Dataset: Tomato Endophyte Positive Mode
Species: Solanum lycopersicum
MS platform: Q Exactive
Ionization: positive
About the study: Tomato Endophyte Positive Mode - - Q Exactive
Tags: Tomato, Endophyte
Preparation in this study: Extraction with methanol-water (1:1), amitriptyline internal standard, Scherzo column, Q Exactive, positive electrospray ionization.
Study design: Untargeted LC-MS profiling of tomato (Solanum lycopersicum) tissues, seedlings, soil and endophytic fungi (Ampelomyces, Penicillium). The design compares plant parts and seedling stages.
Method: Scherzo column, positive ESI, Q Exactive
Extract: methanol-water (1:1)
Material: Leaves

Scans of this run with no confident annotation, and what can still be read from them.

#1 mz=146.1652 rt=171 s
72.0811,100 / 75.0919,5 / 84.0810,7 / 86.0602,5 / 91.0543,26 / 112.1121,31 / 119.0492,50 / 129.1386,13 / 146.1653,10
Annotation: [M+H]+ of C7H19N3; probably spermidine, NCCCCNCCCN or a near isomer. Likely class: Organonitrogen compounds.
Chance of each structure for C7H19N3 [M+H]+: spermidine, NCCCCNCCCN (44%) | something else (56%)
Assigned peaks: 72.0811: C4H10N+ (C3H10N2 lost) | 75.0919: C3H11N2+ (C4H9N lost) | 129.1386: C7H17N2+ (NH3 lost) | 146.1653: C7H20N3+ (precursor)

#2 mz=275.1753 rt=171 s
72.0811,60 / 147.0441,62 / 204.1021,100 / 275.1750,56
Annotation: Tentative composition C16H23N2O2+.
Assigned peaks: 72.0811: C4H10N+ | 147.0441: C9H7O2+ | 204.1021: C12H14NO2+ (C4H9N lost) | 275.1750: C16H23N2O2+ (precursor)

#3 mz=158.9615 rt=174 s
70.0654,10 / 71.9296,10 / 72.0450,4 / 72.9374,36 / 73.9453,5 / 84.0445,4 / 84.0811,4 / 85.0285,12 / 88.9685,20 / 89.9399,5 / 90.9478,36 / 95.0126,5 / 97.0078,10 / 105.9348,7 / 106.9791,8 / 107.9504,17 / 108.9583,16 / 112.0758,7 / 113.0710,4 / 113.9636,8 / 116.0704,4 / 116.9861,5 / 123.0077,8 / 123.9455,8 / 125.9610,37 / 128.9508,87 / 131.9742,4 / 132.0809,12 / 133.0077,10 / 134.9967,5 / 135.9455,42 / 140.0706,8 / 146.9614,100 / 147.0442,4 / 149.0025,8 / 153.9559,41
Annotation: Likely inorganic or metal-containing ion.

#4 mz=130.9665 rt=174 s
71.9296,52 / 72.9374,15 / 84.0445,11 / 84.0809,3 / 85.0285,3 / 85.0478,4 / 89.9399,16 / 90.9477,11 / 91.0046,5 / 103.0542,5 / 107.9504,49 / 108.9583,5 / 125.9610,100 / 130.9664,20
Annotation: Likely inorganic or metal-containing ion.

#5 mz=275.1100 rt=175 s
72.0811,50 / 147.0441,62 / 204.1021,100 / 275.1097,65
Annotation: Composition C10H20NaO7+; not identified further. This ion alone may not settle the call.

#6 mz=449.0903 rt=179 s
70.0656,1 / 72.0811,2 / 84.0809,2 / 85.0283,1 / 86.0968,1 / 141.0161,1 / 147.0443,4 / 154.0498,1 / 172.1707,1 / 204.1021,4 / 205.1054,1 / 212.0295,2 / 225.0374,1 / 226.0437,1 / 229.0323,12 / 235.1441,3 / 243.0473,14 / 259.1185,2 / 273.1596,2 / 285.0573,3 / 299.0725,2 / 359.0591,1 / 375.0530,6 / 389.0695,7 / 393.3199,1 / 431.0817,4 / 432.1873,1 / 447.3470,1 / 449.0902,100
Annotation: Mass differences fit C2H4O2 to 389.0695. Small ions: 85.0283 C4H5O2+, 84.0809 C5H10N+, 72.0811 C4H10N+. Ranked ion formulas (unconfirmed): C19H23ClN2NaO5S+, score 0.19.

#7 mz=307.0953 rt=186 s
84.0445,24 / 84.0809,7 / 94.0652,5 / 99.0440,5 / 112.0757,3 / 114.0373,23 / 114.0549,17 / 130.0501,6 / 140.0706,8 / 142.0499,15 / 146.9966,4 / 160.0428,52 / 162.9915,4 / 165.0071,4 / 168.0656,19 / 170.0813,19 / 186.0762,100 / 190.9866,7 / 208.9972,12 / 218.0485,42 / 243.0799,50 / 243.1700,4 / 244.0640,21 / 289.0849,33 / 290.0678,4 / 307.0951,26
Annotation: Tentative composition C11H19N2O6S+.
Assigned peaks: 84.0445: C4H6NO+ | 84.0809: C5H10N+ | 94.0652: C6H8N+ | 99.0440: C5H7O2+ | 114.0373: C5H8NS+ | 114.0549: C5H8NO2+ | 130.0501: C5H8NO3+ | 140.0706: C7H10NO2+ | 142.0499: C6H8NO3+ | 160.0428: C6H10NO2S+ | 168.0656: C8H10NO3+ | 170.0813: C8H12NO3+ | 186.0762: C8H12NO4+ | 218.0485: C8H12NO4S+ (C3H7NO2 lost) | 243.0799: C10H15N2O3S+ (CH2O2 + H2O lost) | 244.0640: C10H14NO4S+ (CH5NO2 lost) | 289.0849: C11H17N2O5S+ (H2O lost) | 307.0951: C11H19N2O6S+ (precursor)

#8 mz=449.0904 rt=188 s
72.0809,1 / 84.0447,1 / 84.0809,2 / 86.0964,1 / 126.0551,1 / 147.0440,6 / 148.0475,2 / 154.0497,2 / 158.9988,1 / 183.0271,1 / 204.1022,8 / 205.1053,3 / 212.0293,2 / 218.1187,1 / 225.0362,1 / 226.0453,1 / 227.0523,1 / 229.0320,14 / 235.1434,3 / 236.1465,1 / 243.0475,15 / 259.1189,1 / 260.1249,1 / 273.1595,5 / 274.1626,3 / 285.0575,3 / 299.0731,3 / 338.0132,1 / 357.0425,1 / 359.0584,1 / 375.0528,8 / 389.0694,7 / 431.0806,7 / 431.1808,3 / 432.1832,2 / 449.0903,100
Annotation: Mass differences fit H2O to 431.0806, C2H4O2 to 389.0694. Small ions: 154.0497 C7H8NO3+, 126.0551 C6H8NO2+, 84.0809 C5H10N+, 72.0809 C4H10N+.
